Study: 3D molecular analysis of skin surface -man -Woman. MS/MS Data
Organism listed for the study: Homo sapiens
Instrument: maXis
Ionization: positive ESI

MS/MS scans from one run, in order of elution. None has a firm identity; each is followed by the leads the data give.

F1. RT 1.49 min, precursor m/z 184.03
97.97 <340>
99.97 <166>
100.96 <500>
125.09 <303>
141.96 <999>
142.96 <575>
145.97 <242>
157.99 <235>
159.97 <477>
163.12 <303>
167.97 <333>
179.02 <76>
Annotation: Likely inorganic or metal-containing ion. Confidence 0.65.

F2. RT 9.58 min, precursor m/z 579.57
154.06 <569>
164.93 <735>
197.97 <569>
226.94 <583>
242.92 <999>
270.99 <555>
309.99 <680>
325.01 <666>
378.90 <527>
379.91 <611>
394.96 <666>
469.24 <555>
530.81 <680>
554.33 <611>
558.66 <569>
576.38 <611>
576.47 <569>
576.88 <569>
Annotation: Likely inorganic or metal-containing ion. Confidence 0.65.

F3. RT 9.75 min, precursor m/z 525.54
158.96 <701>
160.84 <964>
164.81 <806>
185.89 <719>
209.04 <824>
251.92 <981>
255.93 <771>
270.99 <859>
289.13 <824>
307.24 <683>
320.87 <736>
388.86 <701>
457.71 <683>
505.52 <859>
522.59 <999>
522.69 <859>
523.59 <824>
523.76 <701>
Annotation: Likely inorganic or metal-containing ion. Confidence 0.65.

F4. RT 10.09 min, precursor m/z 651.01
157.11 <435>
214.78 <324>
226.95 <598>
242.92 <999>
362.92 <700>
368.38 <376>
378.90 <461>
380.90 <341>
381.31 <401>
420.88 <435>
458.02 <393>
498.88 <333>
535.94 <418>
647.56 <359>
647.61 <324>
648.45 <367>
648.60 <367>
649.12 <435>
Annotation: Likely inorganic or metal-containing ion. Confidence 0.65.
